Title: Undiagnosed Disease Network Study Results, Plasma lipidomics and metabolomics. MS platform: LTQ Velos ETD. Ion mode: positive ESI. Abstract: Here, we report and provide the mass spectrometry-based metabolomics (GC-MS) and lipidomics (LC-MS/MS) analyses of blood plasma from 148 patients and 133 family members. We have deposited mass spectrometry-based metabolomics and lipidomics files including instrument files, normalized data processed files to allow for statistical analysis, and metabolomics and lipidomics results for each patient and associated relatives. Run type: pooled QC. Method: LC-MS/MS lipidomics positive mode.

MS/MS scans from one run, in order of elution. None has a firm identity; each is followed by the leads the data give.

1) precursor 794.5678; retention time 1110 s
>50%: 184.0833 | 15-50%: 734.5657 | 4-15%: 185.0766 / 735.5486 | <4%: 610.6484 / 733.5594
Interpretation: Tentative composition C45H81NO8P+.

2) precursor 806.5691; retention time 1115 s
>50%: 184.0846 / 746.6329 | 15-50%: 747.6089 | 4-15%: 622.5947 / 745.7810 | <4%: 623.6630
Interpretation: The ion is C46H81NO8P+. This scan alone may not settle the call.

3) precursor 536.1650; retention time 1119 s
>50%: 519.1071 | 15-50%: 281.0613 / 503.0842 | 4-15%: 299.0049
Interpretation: Likely siloxane background ion. This scan alone may not settle the call.

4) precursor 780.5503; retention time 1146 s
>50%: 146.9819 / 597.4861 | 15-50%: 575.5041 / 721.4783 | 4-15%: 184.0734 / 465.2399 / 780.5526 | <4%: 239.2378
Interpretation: Ion C42H80NNaO8P+, likely [M+Na]+ of C42H80NO8P; structure open. Likely class: Glycerophospholipids.
Peaks:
  146.9819 = C2H5NaO4P+
  465.2399 = C23H39NaO6P+
  721.4783 = C39H71NaO8P+ loss of C3H9N
  780.5526 = C42H80NNaO8P+ (precursor)

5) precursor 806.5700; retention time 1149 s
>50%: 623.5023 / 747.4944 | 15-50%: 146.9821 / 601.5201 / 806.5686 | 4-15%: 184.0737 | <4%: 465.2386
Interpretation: Likely the lipid PC 36:3 (C44H82NO8P, [M+Na]+).
Peaks:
  146.9821 = C2H5NaO4P+
  747.4944 = C41H73NaO8P+ loss of C3H9N
  806.5686 = C44H82NNaO8P+ (precursor)

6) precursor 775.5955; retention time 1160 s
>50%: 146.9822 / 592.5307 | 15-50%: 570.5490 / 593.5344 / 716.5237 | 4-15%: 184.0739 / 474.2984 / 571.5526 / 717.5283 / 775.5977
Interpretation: Tentative composition C42H84N2O8P+. Likely class: Glycerophospholipids. This scan alone may not settle the call.
Peaks:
  184.0739 = C5H15NO4P+
  474.2984 = C24H45NO6P+
  592.5307 = C37H70NO4+
  716.5237 = C39H75NO8P+ loss of C3H9N
  775.5977 = C42H84N2O8P+ (precursor)

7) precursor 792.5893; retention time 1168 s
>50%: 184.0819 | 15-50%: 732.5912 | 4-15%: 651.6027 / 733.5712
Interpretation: Tentative composition C46H83NO7P+.

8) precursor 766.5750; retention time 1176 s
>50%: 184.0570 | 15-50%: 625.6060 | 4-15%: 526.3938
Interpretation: The ion is C44H81NO7P+. This scan alone may not settle the call.

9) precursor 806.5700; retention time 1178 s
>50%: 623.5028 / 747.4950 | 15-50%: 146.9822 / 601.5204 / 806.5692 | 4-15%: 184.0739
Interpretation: Likely the lipid PC 36:3 (C44H82NO8P, [M+Na]+).
Peaks:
  146.9822 = C2H5NaO4P+
  747.4950 = C41H73NaO8P+ loss of C3H9N
  806.5692 = C44H82NNaO8P+ (precursor)

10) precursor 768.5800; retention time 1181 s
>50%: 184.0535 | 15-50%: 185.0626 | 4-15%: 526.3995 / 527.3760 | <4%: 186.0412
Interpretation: Tentative composition C44H81NO7P+. The selected precursor is its M+2 isotope peak.

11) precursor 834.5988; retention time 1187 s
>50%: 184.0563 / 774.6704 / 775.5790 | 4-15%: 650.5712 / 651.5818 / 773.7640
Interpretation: Tentative composition C48H85NO8P+. This scan alone may not settle the call. Some main peaks are unassigned, so the spectrum may be mixed.

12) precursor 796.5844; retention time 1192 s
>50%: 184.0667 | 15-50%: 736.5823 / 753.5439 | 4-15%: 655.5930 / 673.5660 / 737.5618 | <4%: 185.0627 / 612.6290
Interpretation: Tentative composition C45H83NO8P+. Some main peaks are unassigned, so the spectrum may be mixed.

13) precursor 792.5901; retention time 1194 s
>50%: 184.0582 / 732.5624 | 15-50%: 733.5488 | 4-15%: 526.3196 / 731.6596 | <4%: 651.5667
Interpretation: Tentative composition C46H83NO7P+. This scan alone may not settle the call.

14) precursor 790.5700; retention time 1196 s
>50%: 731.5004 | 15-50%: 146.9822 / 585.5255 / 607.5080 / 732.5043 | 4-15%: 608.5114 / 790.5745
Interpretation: Ion C44H82NNaO7P+, likely [M+Na]+ of C44H82NO7P; structure open. Likely class: Glycerophospholipids.
Peaks:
  146.9822 = C2H5NaO4P+
  731.5004 = C41H73NaO7P+ loss of C3H9N
  790.5745 = C44H82NNaO7P+ (precursor)

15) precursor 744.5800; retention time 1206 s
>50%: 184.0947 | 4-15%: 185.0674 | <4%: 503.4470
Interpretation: Tentative composition C42H81NO7P+. The selected precursor is its M+2 isotope peak.
